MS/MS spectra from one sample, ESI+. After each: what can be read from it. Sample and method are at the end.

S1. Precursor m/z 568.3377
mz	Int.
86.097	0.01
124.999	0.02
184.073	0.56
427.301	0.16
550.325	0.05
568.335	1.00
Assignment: Candidate ion formulas, none certain: C30H51NO7P+ 0.90. If right, neutral C30H50NO7P, [M+H]+. Assuming C30H51NO7P+: assigned ions: 550.325 C30H49NO6P+, 124.999 C2H6O4P+. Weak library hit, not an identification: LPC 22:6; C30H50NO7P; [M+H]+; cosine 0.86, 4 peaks. Observed at 65 s.

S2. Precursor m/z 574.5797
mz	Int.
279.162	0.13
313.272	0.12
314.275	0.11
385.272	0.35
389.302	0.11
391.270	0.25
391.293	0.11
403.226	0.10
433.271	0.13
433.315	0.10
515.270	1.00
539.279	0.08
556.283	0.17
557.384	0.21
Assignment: No formula scored well. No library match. Observed at 66 s.

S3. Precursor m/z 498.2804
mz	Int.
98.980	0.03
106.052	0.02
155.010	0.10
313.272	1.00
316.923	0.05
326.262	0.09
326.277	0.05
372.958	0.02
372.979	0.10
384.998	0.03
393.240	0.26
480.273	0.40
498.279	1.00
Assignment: Neutral losses: H2O to 480.273. Candidate ion formulas, none certain: C22H45NO9P+ 0.87. If right, neutral C22H44NO9P, [M+H]+. Assuming C22H45NO9P+: assigned ions: 480.273 C22H43NO8P+, 393.240 C19H38O6P+, 313.272 C19H37O3+, 155.010 C3H8O5P+. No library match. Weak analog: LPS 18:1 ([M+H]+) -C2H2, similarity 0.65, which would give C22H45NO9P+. Observed at 68 s.

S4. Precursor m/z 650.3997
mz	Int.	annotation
125.000	0.01
184.073	0.23
313.274	0.01	C19H37O3+
364.267	0.01
473.335	0.01
478.339	0.01
496.331	0.03	C28H49O5P+•
509.339	0.02	C29H50O5P+ (C3H11NO5 lost)
591.291	0.01
632.393	0.10	C32H59NO9P+ (H2O lost)
650.398	1.00	C32H61NO10P+ precursor
Assignment: C32H61NO10P+; most likely C32H60NO10P as [M+H]+. No structure assigned. Class: Glycerophospholipids. Observed at 89 s.

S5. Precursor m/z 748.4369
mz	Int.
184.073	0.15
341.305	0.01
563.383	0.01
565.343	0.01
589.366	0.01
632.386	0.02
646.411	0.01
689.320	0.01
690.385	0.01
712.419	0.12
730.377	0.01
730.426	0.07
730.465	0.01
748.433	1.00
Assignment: Neutral losses: 2 H2O to 712.419. Candidate ion formulas, none certain: C44H62NO9+ 0.49. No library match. Observed at 90 s.

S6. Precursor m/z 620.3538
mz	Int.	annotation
133.087	0.01
184.073	0.08
313.275	0.01	C19H37O3+
437.289	0.03	C25H41O6+ (C5H14NO4P lost)
461.326	0.18	C28H45O5+ (C2H10NO5P lost)
479.330	0.08	C28H48O4P+ (C2H7NO6 lost)
560.302	0.01	C27H47NO9P+ (C3H8O lost)
561.245	0.02
561.266	0.02
585.337	0.02
602.344	0.14	C30H53NO9P+ (H2O lost)
603.328	0.02	C30H52O10P+ (NH3 lost)
603.416	0.02
620.352	1.00	C30H55NO10P+ precursor
Assignment: Best ion formula, uncertain: C30H55NO10P+. Observed at 91 s.

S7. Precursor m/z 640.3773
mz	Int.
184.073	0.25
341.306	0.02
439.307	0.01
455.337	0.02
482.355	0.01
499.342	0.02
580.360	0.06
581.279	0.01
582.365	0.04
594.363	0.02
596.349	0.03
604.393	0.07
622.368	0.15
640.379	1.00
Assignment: Neutral losses: H2O to 622.368, C2H4O2 to 580.360. Candidate ion formulas, none certain: C32H54N3O10+ 0.27. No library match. Observed at 92 s.

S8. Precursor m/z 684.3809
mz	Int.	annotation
184.072	0.07
313.274	0.01	C19H37O3+
489.358	0.01
501.320	0.12
543.243	0.02
543.367	0.02
607.256	0.02
624.373	0.02
625.303	0.10
626.385	0.02
648.373	0.01
666.371	0.03	C33H58NNaO9P+ (H2O lost)
666.396	0.03
684.381	1.00	C33H60NNaO10P+ precursor
Assignment: Best ion formula, uncertain: C33H60NNaO10P+. Observed at 95 s.

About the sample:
Organism: Mus musculus
Health: diabetic
Genotype: db/db
Material: kidney
Enos background: +/+
Data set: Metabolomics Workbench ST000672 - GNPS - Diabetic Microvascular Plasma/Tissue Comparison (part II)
